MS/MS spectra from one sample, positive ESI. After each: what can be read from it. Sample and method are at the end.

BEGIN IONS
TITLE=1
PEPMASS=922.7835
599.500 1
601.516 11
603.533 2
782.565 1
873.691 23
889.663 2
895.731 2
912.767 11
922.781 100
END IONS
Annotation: Main product ions: 603.533 C39H71O4+, 601.516 C39H69O4+. Best ion formula, uncertain: C59H104NO6+. Elutes at 593 s.

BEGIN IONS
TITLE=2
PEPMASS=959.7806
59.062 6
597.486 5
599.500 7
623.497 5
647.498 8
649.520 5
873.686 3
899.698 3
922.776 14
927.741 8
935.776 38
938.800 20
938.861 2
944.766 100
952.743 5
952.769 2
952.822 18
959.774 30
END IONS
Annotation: Best ion formula, uncertain: C61H103N2O6+. This ion alone may not settle the call. Elutes at 594 s.

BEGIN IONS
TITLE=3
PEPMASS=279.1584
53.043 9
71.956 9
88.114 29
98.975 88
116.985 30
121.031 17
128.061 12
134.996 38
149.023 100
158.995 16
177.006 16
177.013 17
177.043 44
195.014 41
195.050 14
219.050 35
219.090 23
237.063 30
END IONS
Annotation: C16H23O4+; most likely C16H22O4 as [M+H]+. No structure assigned. Some main peaks are unassigned, so the spectrum may be mixed. Elutes at 592 s.

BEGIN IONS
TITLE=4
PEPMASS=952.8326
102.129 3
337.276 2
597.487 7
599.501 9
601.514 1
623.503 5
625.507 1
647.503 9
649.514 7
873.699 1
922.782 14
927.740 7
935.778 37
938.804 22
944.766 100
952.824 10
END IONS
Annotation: Fragments: 922.782 C59H104NO6+, 623.503 C41H67O4+, 599.501 C39H67O4+, 597.487 C39H65O4+. Composition C61H110NO6+; not identified further. Some main peaks are unassigned, so the spectrum may be mixed. Elutes at 593 s.

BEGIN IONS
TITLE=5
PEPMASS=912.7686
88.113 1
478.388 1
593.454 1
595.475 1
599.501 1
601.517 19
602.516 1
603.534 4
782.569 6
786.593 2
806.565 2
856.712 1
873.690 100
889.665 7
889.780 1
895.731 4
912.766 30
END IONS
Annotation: Best ion formula, uncertain: C57H102NO7+. Some main peaks are unassigned, so the spectrum may be mixed. Elutes at 593 s.

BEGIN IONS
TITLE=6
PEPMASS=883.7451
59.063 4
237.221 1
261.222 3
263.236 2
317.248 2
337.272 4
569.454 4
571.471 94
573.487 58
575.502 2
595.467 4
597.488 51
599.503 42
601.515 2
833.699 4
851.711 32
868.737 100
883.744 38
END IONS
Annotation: Best ion formula, uncertain: C55H99N2O6+. This ion alone may not settle the call. Elutes at 590 s.

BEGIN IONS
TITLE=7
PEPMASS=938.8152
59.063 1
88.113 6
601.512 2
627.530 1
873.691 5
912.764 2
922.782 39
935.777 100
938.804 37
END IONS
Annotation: Best ion formula, uncertain: C60H108NO6+. A better scan would help confirm this. Some main peaks are unassigned, so the spectrum may be mixed. Elutes at 593 s.

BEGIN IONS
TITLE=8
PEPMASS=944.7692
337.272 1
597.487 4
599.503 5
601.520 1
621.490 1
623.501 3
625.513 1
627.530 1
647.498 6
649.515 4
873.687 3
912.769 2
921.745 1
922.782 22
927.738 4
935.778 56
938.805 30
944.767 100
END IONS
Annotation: Peaks explained: 927.738 C61H99O6+, 649.515 C43H69O4+, 599.503 C39H67O4+. Composition C61H102NO6+; not identified further. Some main peaks are unassigned, so the spectrum may be mixed. Elutes at 593 s.

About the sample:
Organism: Homo sapiens
Material: plasma
Project: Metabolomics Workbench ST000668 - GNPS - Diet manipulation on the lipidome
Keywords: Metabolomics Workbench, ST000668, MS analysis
